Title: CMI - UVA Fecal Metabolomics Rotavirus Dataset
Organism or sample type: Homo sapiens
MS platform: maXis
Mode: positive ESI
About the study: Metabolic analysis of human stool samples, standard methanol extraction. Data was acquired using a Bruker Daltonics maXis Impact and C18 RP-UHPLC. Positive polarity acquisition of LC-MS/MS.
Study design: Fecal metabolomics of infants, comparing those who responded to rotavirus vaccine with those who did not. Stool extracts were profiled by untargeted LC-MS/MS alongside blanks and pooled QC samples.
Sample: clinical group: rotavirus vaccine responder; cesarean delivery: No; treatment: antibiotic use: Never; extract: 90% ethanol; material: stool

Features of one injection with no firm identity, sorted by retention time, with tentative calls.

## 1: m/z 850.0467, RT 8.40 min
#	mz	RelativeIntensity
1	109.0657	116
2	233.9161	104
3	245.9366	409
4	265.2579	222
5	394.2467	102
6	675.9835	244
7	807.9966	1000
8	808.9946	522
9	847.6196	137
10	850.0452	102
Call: Losses from the precursor: C3H6 to 807.9966. Fragments with one fitting formula: 109.0657 C7H9O+. Formula: undetermined. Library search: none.

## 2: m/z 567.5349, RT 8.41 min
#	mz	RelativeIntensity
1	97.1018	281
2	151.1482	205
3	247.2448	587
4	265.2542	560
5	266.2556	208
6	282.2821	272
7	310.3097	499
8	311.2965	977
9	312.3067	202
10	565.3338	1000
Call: Composition C36H71O4+; not identified further. Much of the strong signal is not assigned to this ion.

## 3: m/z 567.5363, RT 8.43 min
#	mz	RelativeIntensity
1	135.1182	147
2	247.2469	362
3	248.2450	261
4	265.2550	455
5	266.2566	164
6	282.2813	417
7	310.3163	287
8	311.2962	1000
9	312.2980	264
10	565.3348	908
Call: Ion formula probably C36H71O4+. A better scan would help confirm this. Much of the strong signal is not assigned to this ion.

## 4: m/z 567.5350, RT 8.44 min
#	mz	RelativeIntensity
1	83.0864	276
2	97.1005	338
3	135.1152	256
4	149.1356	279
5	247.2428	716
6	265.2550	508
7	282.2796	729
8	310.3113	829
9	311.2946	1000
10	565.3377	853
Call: Ion formula probably C36H71O4+. Much of the strong signal is not assigned to this ion.

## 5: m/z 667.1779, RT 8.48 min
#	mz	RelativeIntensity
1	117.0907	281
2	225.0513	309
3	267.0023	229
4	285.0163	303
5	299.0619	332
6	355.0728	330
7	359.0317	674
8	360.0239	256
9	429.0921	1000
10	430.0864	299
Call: Reads as siloxane background ion. A better scan would help confirm this. Confidence 0.93.

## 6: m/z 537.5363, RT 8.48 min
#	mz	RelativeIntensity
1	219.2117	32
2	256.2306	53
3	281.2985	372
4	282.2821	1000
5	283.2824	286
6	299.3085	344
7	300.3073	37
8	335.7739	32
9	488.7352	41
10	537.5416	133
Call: Composition C34H69N2O2+; not identified further. A better scan would help confirm this. Much of the strong signal is not assigned to this ion.

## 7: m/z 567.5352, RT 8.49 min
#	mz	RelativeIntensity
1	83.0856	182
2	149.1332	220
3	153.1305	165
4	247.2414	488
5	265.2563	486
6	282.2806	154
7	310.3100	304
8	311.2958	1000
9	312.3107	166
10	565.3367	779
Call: Composition C36H71O4+; not identified further.

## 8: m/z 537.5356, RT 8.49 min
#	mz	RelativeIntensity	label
1	151.8665	21
2	217.1459	21
3	281.2963	225	C18H37N2+
4	282.2446	38
5	282.2791	1000	C18H36NO+
6	283.2900	99
7	284.2891	45
8	299.3084	329	C18H39N2O+
9	300.3111	86
10	537.5322	160	C34H69N2O2+ precursor
Call: [M+H]+ of C34H68N2O2; a weak lead is N-[2-(hexadecanoylamino)ethyl]hexadecanamide, CCCCCCCCCCCCCCCC(=O)NCCNC(=O)CCCCCCCCCCCCCCC or something close to it. Likely class: Fatty Acyls. Confidence 0.64.
Chance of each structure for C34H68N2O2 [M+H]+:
  N-[2-(hexadecanoylamino)ethyl]hexadecanamide, CCCCCCCCCCCCCCCC(=O)NCCNC(=O)CCCCCCCCCCCCCCC, p=0.64
  other, p=0.36

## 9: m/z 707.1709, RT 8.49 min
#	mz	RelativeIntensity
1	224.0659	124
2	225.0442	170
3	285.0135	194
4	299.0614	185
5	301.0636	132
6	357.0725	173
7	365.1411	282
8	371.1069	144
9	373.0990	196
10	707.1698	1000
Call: Formula: undetermined. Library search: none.

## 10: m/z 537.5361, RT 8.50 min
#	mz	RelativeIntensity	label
1	247.2440	28
2	254.2483	21
3	271.2721	26
4	281.2967	219	C18H37N2+
5	282.2801	1000	C18H36NO+
6	283.2830	204
7	299.3100	485
8	300.3096	69
9	519.5394	48
10	537.5344	363	C34H69N2O2+ precursor
Call: [M+H]+ of C34H68N2O2; a weak lead is N-[2-(hexadecanoylamino)ethyl]hexadecanamide, CCCCCCCCCCCCCCCC(=O)NCCNC(=O)CCCCCCCCCCCCCCC or something close to it. Likely class: Fatty Acyls. A better scan would help confirm this. Confidence 0.63.
Chance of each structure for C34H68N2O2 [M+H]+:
  N-[2-(hexadecanoylamino)ethyl]hexadecanamide, CCCCCCCCCCCCCCCC(=O)NCCNC(=O)CCCCCCCCCCCCCCC, p=0.63
  other, p=0.37

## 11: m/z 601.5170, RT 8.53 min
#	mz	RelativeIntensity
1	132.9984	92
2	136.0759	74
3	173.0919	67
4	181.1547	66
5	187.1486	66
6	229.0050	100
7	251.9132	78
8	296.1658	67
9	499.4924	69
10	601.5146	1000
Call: Ion formula probably C37H70NaO4+. This ion alone may not settle the call.

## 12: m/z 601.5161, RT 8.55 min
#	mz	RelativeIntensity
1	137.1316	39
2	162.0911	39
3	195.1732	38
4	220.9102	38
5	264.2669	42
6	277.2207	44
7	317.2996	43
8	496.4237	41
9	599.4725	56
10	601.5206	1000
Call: Ion formula probably C37H70NaO4+. This ion alone may not settle the call.

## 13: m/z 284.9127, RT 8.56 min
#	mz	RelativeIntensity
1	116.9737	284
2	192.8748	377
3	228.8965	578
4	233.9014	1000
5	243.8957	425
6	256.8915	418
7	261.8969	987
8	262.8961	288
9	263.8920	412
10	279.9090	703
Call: Reads as inorganic or metal-containing ion. A better scan would help confirm this. Confidence 0.77.

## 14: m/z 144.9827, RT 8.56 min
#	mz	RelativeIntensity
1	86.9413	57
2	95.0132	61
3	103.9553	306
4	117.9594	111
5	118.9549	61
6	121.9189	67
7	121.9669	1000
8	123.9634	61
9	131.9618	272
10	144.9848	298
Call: Reads as inorganic or metal-containing ion. Confidence 0.80.

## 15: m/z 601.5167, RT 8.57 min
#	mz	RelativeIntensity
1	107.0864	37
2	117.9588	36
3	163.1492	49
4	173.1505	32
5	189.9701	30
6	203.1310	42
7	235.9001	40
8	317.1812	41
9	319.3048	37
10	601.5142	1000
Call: Ion formula probably C37H70NaO4+. This ion alone may not settle the call.

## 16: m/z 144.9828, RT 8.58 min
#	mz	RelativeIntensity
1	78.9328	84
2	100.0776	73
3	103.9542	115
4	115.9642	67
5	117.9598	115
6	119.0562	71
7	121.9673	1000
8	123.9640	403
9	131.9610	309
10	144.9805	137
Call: Reads as inorganic or metal-containing ion. Confidence 0.80.

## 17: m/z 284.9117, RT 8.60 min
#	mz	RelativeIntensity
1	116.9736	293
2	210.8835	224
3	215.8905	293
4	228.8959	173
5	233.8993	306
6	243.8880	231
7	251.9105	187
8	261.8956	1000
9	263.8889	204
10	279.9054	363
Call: Reads as inorganic or metal-containing ion. Confidence 0.80.

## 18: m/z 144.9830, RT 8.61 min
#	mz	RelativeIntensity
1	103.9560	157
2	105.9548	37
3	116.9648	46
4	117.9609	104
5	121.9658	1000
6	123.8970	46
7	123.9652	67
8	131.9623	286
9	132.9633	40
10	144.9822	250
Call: Likely iron adduct ion: FeC3H7NO2+. Confidence 0.95.

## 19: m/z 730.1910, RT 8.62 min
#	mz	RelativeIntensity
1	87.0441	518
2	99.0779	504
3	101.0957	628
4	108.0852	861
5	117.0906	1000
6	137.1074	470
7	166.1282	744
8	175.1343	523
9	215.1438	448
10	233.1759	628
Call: Fragments with one fitting formula: 137.1074 C8H13N2+, 87.0441 C4H7O2+. Formula: undetermined. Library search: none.

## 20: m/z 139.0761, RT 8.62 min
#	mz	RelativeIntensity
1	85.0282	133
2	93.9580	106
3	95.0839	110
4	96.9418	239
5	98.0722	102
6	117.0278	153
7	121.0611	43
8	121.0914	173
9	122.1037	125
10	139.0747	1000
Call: Ion C8H11O2+, likely [M+H]+ of C8H10O2; structure open.

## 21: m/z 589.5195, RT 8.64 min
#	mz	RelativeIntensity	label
1	81.0698	122	C6H9+
2	83.0848	125	C6H11+
3	97.0659	115	C6H9O+
4	121.1019	112	C9H13+
5	135.1163	110	C10H15+
6	163.1493	145	C12H19+
7	247.2437	348	C18H31+
8	265.2538	454	C18H33O+
9	311.2968	1000	C20H39O2+
10	589.5205	257	C36H70NaO4+ precursor
Call: Ion C36H70NaO4+, likely [M+Na]+ of C36H70O4; structure open. Likely class: Fatty Acyls. Confidence 0.75.

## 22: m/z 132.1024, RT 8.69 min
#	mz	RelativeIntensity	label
1	86.0959	1000	C5H12N+ (CH2O2 lost)
2	87.0218	52
3	87.0987	170
4	88.0044	60
5	92.9057	87
6	98.0082	64
7	100.9300	45
8	106.0151	59
9	110.0165	93
10	132.1003	250
Call: [M+H]+ of C6H13NO2; a weak lead is Leucine, CC(C)CC(N)C(=O)O or something close to it. Likely class: Carboxylic acids and derivatives. Confidence 0.50.
Chance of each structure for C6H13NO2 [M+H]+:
  Leucine, CC(C)CC(N)C(=O)O, p=0.50
  Isoleucine, CCC(C)C(N)C(=O)O, p=0.07
  other, p=0.43

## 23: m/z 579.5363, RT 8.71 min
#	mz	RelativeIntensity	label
1	83.0851	202	C6H11+
2	97.1010	178	C7H13+
3	121.1026	192	C9H13+
4	149.1340	169	C11H17+
5	247.2439	849	C18H31+
6	248.2512	192
7	265.2534	1000	C18H33O+
8	266.2575	240
9	297.2798	866	C19H37O2+
10	298.2837	260
Call: Ion formula probably C37H71O4+. Confidence 0.61.

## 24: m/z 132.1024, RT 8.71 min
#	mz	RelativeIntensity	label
1	86.0967	1000	C5H12N+ (CH2O2 lost)
2	88.0033	52
3	89.0028	64
4	90.0555	38
5	97.0080	44
6	115.9636	161
7	117.9608	66
8	126.9679	47
9	132.1029	279	C6H14NO2+ precursor
Call: [M+H]+ of C6H13NO2; a weak lead is Leucine, CC(C)CC(N)C(=O)O or something close to it. Likely class: Carboxylic acids and derivatives. Confidence 0.52.
Chance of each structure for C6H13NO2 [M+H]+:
  Leucine, CC(C)CC(N)C(=O)O, p=0.52
  Isoleucine, CCC(C)C(N)C(=O)O, p=0.07
  other, p=0.41

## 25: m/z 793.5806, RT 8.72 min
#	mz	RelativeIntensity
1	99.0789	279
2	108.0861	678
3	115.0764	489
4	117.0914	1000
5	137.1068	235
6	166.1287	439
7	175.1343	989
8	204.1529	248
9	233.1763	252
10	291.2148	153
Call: Fragments with one fitting formula: 115.0764 C6H11O2+. Formula: undetermined. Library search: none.

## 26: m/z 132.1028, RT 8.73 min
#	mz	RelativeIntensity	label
1	78.9984	46
2	86.0962	1000	C5H12N+ (CH2O2 lost)
3	87.1025	48
4	92.9038	47
5	97.0094	300
6	98.1284	44
7	115.9643	82
8	116.9770	51
9	121.9643	64
10	132.1017	272	C6H14NO2+ precursor
Call: [M+H]+ of C6H13NO2; a weak lead is Leucine, CC(C)CC(N)C(=O)O or something close to it. Likely class: Carboxylic acids and derivatives. Confidence 0.51.
Chance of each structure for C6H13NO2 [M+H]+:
  Leucine, CC(C)CC(N)C(=O)O, p=0.51
  Isoleucine, CCC(C)C(N)C(=O)O, p=0.07
  other, p=0.42

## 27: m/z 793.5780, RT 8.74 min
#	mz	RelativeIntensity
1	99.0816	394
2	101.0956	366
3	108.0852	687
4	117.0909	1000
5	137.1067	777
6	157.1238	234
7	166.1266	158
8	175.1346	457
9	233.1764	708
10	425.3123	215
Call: Fragments with one fitting formula: 157.1238 C9H17O2+, 99.0816 C6H11O+. Formula: undetermined. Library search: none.

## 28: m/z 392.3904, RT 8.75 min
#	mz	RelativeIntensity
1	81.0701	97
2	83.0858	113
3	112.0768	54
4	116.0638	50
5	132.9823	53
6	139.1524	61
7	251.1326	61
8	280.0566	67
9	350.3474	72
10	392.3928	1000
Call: Ion formula probably C26H50NO+.

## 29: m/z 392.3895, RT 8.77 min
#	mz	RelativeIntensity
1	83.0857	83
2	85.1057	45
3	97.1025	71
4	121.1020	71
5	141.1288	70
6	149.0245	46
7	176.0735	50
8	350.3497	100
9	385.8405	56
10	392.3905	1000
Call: Fragments with one fitting formula: 141.1288 C9H17O+, 121.1020 C9H13+, 97.1025 C7H13+, 83.0857 C6H11+. Formula: undetermined. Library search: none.

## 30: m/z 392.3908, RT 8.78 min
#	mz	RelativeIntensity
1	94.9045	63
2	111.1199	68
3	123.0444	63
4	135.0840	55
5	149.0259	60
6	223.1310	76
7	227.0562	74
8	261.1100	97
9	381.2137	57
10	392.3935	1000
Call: Formula: undetermined. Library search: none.

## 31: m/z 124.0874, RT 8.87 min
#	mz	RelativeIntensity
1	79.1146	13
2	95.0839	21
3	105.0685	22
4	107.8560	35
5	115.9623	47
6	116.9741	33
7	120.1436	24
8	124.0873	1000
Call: Ion C6H10N3+, likely [M+H]+ of C6H9N3; structure open.

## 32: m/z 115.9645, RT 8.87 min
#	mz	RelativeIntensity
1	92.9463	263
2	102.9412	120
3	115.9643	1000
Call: Reads as inorganic or metal-containing ion. A better scan would help confirm this. Confidence 0.70.

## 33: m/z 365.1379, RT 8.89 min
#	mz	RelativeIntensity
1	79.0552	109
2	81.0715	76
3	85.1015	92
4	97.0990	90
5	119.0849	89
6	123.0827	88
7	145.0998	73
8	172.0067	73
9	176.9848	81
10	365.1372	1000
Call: Ion formula probably C20H22NaO5+. A better scan would help confirm this.

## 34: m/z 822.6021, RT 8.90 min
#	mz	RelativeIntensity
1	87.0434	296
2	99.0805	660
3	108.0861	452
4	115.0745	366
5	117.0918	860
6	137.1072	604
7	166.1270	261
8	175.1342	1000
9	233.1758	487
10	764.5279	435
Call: Fragments with one fitting formula: 137.1072 C8H13N2+, 87.0434 C4H7O2+. Formula: undetermined. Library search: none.
